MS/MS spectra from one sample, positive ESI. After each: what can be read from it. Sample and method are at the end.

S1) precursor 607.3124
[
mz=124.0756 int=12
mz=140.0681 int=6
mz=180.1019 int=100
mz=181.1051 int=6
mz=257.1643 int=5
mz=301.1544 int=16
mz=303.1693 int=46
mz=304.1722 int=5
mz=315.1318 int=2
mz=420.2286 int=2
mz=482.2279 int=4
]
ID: Ion C33H43N4O7+, likely [M+H]+ of C33H42N4O7; structure open. Class: Tetrapyrroles and derivatives. (p = 0.88). RT = 3.9 min.
Fragment ions: 124.0756 C7H10NO+ | 180.1019 C10H14NO2+ | 257.1643 C16H21N2O+ | 301.1544 C17H21N2O3+ | 303.1693 C17H23N2O3+ | 482.2279 C26H32N3O6+

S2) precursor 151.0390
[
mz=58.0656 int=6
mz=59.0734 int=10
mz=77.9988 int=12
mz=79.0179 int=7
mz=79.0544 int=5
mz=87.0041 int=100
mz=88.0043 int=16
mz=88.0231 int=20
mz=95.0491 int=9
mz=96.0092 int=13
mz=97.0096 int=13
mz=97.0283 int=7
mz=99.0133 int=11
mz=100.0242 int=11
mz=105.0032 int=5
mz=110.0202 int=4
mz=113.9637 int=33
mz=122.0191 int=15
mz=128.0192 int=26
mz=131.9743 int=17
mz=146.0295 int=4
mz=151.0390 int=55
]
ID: Ion formula C8H7O3+; adduct and structure open. May be an in-source fragment. Some main peaks are unassigned, so the spectrum may be mixed. RT = 3.9 min

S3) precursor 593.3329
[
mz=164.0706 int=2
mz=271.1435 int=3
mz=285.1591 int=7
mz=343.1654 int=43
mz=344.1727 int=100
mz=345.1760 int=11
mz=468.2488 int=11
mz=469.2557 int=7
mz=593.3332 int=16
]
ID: Ion C33H45N4O6+, likely [M+H]+ of C33H44N4O6; structure open. Class: Tetrapyrroles and derivatives. (p = 0.74). RT = 3.8 min.
Chance of each structure for C33H44N4O6 [M+H]+: CCC1=C(C)C(Cc2[nH]c(C=C3N=C(CC4NC(=O)C(C)C4CC)C(C)=C3CCC(=O)O)c(CCC(=O)O)c2C)NC1=O (in silico) (16%) | other (84%)
Fragment ions: 285.1591 C17H21N2O2+ | 343.1654 C19H23N2O4+ | 344.1727 C19H24N2O4+• | 468.2488 C26H34N3O5+ | 593.3332 C33H45N4O6+ (precursor)

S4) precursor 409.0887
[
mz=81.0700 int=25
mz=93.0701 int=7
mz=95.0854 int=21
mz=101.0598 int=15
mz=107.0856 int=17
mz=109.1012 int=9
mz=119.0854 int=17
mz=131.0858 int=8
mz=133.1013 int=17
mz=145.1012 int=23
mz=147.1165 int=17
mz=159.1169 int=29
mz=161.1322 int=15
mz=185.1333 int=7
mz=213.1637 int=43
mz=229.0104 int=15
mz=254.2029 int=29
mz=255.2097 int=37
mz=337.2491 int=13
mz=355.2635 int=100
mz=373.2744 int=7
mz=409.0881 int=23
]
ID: Ion formula C20H18NaO8+; adduct and structure open. A better scan would help confirm this. RT = 3.9 min

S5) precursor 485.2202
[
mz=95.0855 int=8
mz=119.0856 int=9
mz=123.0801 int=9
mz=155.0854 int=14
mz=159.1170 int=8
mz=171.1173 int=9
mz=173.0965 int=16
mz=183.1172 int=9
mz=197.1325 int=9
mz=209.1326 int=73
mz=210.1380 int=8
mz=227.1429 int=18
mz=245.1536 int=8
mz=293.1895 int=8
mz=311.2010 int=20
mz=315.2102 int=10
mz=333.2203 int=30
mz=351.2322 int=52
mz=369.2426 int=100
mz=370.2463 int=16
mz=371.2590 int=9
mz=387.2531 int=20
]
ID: Ion C24H37O8S+, likely [M+H]+ of C24H36O8S; structure open. RT = 4.1 min

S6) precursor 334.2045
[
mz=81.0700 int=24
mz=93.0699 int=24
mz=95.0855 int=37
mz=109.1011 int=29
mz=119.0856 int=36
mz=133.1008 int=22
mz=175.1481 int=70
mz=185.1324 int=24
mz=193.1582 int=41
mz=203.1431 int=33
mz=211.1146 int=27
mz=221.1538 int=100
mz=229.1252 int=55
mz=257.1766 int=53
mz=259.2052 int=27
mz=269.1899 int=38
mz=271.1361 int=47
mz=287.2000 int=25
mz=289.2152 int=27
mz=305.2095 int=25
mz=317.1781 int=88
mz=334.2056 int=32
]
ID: Ion C16H32NO4S+, likely [M+NH4]+ of C16H28O4S; structure open. (p = 0.78). RT = 4.0 min.
Fragment ions: 81.0700 C6H9+ | 93.0699 C7H9+ | 95.0855 C7H11+ | 109.1011 C8H13+ | 119.0856 C9H11+ | 133.1008 C10H13+ | 175.1481 C13H19+ | 185.1324 C14H17+ | 193.1582 C13H21O+ | 203.1431 C14H19O+ | 221.1538 C14H21O2+ | 229.1252 C12H21O2S+ | 271.1361 C14H23O3S+ (C2H9NO lost) | 317.1781 C16H29O4S+ (NH3 lost) | 334.2056 C16H32NO4S+ (precursor)

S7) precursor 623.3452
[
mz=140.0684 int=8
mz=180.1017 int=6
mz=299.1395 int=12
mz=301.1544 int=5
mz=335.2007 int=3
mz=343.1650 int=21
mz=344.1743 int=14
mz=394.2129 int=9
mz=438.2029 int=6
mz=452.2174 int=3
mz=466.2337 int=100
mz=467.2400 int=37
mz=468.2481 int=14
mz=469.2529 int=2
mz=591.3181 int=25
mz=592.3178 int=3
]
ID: Best ion formula, uncertain: C34H47N4O7+. (p = 0.66). RT = 3.8 min.
Fragment ions: 180.1017 C10H14NO2+ | 299.1395 C17H19N2O3+ | 301.1544 C17H21N2O3+ | 343.1650 C19H23N2O4+ | 344.1743 C19H24N2O4+• | 394.2129 C23H28N3O3+ | 438.2029 C24H28N3O5+ | 466.2337 C26H32N3O5+ | 468.2481 C26H34N3O5+ | 591.3181 C33H43N4O6+ (CH4O lost)

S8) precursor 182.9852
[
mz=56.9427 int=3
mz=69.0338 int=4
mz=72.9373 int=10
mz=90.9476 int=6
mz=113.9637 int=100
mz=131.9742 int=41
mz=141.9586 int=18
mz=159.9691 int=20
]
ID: Reads as inorganic or metal-containing ion. (p = 0.80). RT = 3.8 min

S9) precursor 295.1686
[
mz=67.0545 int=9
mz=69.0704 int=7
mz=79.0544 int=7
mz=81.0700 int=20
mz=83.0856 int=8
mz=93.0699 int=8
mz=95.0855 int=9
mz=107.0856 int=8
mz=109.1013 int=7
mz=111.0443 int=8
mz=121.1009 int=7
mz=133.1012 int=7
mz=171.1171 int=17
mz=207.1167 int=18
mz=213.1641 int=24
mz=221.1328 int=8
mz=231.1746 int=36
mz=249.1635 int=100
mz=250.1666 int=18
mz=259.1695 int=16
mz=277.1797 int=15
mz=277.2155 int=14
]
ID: Ion formula C20H23O2+; adduct and structure open. A better scan would help confirm this. (p = 0.95). RT = 4.0 min.
Fragment ions: 67.0545 C5H7+ | 69.0704 C5H9+ | 79.0544 C6H7+ | 81.0700 C6H9+ | 83.0856 C6H11+ | 93.0699 C7H9+ | 95.0855 C7H11+ | 107.0856 C8H11+ | 109.1013 C8H13+ | 111.0443 C6H7O2+ | 121.1009 C9H13+ | 133.1012 C10H13+ | 171.1171 C13H15+ | 207.1167 C16H15+ (C4H8O2 lost) | 213.1641 C16H21+ (C4H2O2 lost) | 221.1328 C17H17+ (C3H6O2 lost) | 249.1635 C19H21+ (CH2O2 lost)

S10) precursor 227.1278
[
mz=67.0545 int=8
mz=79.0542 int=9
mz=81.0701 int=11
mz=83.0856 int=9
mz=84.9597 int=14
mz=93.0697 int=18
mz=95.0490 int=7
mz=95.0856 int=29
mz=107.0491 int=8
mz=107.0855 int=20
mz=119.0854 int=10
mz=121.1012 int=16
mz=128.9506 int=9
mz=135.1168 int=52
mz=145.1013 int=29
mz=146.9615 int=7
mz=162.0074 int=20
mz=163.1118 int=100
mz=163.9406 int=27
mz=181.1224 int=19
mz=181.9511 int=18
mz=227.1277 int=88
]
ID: Ion C12H19O4+, likely [M+H]+ of C12H18O4; structure open. (p = 0.88). RT = 3.9 min.
Fragment ions: 67.0545 C5H7+ | 79.0542 C6H7+ | 81.0701 C6H9+ | 83.0856 C6H11+ | 93.0697 C7H9+ | 95.0490 C6H7O+ | 95.0856 C7H11+ | 107.0491 C7H7O+ | 107.0855 C8H11+ | 119.0854 C9H11+ | 121.1012 C9H13+ | 135.1168 C10H15+ (C2H4O4 lost) | 145.1013 C11H13+ (CH6O4 lost) | 163.1118 C11H15O+ (CH2O2 + H2O lost) | 181.1224 C11H17O2+ (CH2O2 lost) | 227.1277 C12H19O4+ (precursor)

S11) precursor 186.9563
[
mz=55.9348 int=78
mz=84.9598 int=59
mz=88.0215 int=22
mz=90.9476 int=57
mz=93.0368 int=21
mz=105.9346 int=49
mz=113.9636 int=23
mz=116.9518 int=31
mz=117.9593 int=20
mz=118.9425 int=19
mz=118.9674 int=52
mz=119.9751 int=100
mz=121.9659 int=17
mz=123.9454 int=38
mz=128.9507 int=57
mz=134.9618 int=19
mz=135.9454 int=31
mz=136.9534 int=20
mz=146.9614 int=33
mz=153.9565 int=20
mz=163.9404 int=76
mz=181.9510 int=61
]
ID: Reads as inorganic or metal-containing ion. (p = 0.80). RT = 4.0 min

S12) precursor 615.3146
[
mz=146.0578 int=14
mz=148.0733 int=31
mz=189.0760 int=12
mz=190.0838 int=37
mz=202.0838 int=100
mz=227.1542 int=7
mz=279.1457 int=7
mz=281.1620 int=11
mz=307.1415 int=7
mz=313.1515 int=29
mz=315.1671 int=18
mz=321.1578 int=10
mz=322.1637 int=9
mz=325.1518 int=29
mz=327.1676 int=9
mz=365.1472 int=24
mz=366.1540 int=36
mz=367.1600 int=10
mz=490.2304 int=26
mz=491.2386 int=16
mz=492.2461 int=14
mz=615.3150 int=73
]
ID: [M+Na]+ of C33H44N4O6; best candidate, uncertain: Urobilinogen, CCC1=C(C)C(Cc2[nH]c(Cc3[nH]c(CC4NC(=O)C(C)=C4CC)c(C)c3CCC(=O)O)c(CCC(=O)O)c2C)NC1=O. Class: Tetrapyrroles and derivatives. (p = 0.64). RT = 3.9 min.
Chance of each structure for C33H44N4O6 [M+Na]+: Urobilinogen, CCC1=C(C)C(Cc2[nH]c(Cc3[nH]c(CC4NC(=O)C(C)=C4CC)c(C)c3CCC(=O)O)c(CCC(=O)O)c2C)NC1=O (64%) | CCC1=C(C)C(Cc2[nH]c(Cc3[nH]c(CC4NC(=O)C(CC)=C4C)c(C)c3CCC(=O)O)c(CCC(=O)O)c2C)NC1=O (4%) | other (32%)
Fragment ions: 146.0578 C7H9NNaO+ | 148.0733 C7H11NNaO+ | 189.0760 C8H13O5+ | 190.0838 C9H13NNaO2+ | 202.0838 C10H13NNaO2+ | 227.1542 C15H19N2+ | 279.1457 C13H19N4O3+ | 307.1415 C17H20N2NaO2+ | 321.1578 C18H22N2NaO2+ | 365.1472 C19H22N2NaO4+ | 490.2304 C26H33N3NaO5+ | 491.2386 C26H34N3NaO5+• | 492.2461 C26H35N3NaO5+ | 615.3150 C33H44N4NaO6+ (precursor)

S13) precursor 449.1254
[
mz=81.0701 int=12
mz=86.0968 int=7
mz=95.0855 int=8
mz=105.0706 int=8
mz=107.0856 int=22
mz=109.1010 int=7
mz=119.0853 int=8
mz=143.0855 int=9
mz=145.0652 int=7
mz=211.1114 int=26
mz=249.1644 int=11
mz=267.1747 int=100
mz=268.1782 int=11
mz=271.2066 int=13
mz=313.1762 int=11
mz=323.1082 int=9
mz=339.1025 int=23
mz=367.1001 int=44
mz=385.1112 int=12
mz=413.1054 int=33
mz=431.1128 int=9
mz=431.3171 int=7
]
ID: Best ion formula, uncertain: C21H28ClNaO5P+. (p = 0.66). RT = 4.0 min.
Fragment ions: 81.0701 C6H9+ | 95.0855 C7H11+ | 105.0706 C8H9+ | 107.0856 C8H11+ | 109.1010 C8H13+ | 119.0853 C9H11+ | 143.0855 C11H11+ | 145.0652 C10H9O+ | 211.1114 C15H15O+ | 249.1644 C19H21+ | 267.1747 C19H23O+ | 271.2066 C19H27O+

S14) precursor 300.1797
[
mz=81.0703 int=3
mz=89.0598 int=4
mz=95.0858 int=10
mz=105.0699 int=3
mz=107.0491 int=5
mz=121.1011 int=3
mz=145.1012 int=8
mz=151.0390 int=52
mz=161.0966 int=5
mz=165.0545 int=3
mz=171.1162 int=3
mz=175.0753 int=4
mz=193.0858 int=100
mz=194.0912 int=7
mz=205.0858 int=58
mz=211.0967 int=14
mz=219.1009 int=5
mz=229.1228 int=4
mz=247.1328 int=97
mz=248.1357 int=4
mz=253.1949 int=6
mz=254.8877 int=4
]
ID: Ion C15H26NO5+, likely [M+NH4]+ of C15H22O5; structure open. (p = 0.71). RT = 3.9 min.
Fragment ions: 89.0598 C4H9O2+ | 95.0858 C7H11+ | 107.0491 C7H7O+ | 145.1012 C11H13+ | 151.0390 C8H7O3+ | 161.0966 C11H13O+ | 205.0858 C12H13O3+ (C3H13NO2 lost) | 211.0967 C11H15O4+ (C4H11NO lost) | 219.1009 C13H15O3+ (C2H11NO2 lost) | 247.1328 C15H19O3+ (2 H2O + NH3 lost)

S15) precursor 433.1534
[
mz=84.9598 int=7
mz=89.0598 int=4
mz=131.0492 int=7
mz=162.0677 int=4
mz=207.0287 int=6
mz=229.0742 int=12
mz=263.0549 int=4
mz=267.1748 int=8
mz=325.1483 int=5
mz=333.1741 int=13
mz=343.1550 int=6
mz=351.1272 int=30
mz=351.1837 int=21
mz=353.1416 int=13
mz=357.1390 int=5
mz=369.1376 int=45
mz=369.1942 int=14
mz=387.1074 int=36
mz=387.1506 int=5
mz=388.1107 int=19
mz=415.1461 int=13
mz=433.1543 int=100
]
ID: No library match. Formula: undetermined. Mass differences fit CH2O2 + H2O to 369.1376. By mass alone: 89.0598 C4H9O2+. RT = 3.8 min

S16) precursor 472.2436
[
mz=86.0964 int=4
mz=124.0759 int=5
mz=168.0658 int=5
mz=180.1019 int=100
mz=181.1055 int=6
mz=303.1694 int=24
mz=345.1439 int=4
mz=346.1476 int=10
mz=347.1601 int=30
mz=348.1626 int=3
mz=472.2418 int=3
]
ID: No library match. Tentative formulas, best first: C25H34N3O6+ (score 0.44, explains 84%). By mass alone: 168.0658 C8H10NO3+, 124.0759 C7H10NO+. RT = 3.8 min

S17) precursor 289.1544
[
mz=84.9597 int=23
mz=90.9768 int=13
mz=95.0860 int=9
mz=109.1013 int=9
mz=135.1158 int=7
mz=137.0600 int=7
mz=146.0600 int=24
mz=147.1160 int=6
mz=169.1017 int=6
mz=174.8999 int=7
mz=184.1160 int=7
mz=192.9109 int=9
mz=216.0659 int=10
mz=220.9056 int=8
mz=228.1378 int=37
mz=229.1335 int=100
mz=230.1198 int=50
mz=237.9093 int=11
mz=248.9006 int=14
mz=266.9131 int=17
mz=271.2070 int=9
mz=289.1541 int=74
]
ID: Best ion formula, uncertain: C16H21N2O3+. This spectrum alone may not be enough to confirm it. (p = 0.73). RT = 3.8 min.
Fragment ions: 95.0860 C7H11+ | 109.1013 C8H13+ | 137.0600 C8H9O2+ | 146.0600 C9H8NO+ | 147.1160 C11H15+ | 169.1017 C13H13+ | 216.0659 C12H10NO3+ (C4H11N lost) | 228.1378 C15H18NO+ (CH3NO2 lost) | 229.1335 C14H17N2O+ (C2H4O2 lost) | 289.1541 C16H21N2O3+ (precursor)

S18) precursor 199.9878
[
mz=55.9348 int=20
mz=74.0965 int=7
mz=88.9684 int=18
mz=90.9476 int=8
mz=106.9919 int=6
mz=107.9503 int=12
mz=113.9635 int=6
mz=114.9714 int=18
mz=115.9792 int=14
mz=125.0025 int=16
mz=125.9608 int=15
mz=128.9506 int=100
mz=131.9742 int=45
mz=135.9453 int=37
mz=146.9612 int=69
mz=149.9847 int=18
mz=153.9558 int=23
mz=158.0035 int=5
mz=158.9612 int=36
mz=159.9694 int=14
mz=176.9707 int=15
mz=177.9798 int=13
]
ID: Reads as inorganic or metal-containing ion. (p = 0.80). RT = 3.9 min

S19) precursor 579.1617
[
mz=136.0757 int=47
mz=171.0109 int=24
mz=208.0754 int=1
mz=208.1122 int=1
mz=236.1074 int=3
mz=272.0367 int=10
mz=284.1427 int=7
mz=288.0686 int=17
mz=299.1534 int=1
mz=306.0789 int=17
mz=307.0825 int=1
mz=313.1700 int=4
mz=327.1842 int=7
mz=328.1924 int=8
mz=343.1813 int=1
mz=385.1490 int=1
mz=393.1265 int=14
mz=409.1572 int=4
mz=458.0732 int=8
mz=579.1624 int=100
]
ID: Ion formula C30H31N2O6S2+; adduct and structure open. Class: Benzene and substituted derivatives. (p = 0.93). RT = 3.9 min.
Chance of each structure for C30H31N2O6S2 [M]+: CCNc1ccc(C(=C2C=CC(=[N+](CC)Cc3cccc(S(=O)(=O)O)c3)C=C2)c2ccccc2S(=O)(=O)O)cc1 (30%) | other (70%)
Fragment ions: 136.0757 C8H10NO+ | 171.0109 C7H7O3S+ | 236.1074 C16H14NO+ | 284.1427 C21H18N+ | 288.0686 C15H14NO3S+ | 306.0789 C15H16NO4S+ | 313.1700 C22H21N2+ | 327.1842 C20H25NO3+• | 328.1924 C23H24N2+• | 393.1265 C22H21N2O3S+ | 409.1572 C23H25N2O3S+ | 458.0732 C22H20NO6S2+ | 579.1624 C30H31N2O6S2+ (precursor)

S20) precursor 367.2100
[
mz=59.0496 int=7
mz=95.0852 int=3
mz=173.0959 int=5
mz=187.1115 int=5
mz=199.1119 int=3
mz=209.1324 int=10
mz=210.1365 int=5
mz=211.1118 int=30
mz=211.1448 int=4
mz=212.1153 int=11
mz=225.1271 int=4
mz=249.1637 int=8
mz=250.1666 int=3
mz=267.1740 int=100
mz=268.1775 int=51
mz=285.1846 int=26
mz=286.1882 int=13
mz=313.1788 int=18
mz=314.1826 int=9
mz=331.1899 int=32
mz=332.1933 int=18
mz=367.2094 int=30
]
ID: Ion C20H31O6+, likely [M+H]+ of C20H30O6; structure open. A better scan would help confirm this. (p = 0.72). RT = 3.8 min.
Fragment ions: 59.0496 C3H7O+ | 173.0959 C12H13O+ | 187.1115 C13H15O+ | 249.1637 C19H21+ | 267.1740 C19H23O+ | 285.1846 C19H25O2+ (CH6O4 lost) | 313.1788 C20H25O3+ (3 H2O lost) | 331.1899 C20H27O4+ (2 H2O lost) | 367.2094 C20H31O6+ (precursor)

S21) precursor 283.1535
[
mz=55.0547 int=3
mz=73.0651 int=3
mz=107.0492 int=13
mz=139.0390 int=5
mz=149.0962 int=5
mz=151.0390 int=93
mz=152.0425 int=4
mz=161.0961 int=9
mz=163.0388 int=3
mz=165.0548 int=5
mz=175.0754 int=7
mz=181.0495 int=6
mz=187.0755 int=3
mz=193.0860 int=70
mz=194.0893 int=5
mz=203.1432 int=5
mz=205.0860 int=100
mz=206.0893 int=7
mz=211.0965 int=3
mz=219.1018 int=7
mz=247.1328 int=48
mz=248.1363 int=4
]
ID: Ion C15H23O5+, likely [M+H]+ of C15H22O5; structure open. (p = 0.88). RT = 3.9 min.
Fragment ions: 107.0492 C7H7O+ | 139.0390 C7H7O3+ | 149.0962 C10H13O+ | 151.0390 C8H7O3+ | 161.0961 C11H13O+ | 165.0548 C9H9O3+ | 181.0495 C9H9O4+ | 193.0860 C11H13O3+ (C4H10O2 lost) | 203.1432 C14H19O+ (CH4O4 lost) | 205.0860 C12H13O3+ (C3H10O2 lost) | 219.1018 C13H15O3+ (C2H8O2 lost) | 247.1328 C15H19O3+ (2 H2O lost)

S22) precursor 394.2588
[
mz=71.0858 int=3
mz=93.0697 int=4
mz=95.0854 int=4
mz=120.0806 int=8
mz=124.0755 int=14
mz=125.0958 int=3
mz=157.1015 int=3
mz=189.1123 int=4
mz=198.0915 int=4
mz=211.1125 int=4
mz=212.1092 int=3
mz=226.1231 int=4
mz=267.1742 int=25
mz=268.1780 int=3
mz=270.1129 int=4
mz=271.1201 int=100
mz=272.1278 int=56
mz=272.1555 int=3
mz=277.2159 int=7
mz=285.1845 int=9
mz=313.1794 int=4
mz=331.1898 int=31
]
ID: Ion C22H36NO5+, likely [M+NH4]+ of C22H32O5; structure open. Some main peaks are unassigned, so the spectrum may be mixed. RT = 3.8 min

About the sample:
Source: Mus musculus
Instrument: Q Exactive
Preparation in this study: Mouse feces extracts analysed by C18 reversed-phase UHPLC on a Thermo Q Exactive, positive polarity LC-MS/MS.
Material: feces
Medium: high-fat diet
Genotype: wild type
Data set: SEED - Fpr1
Repository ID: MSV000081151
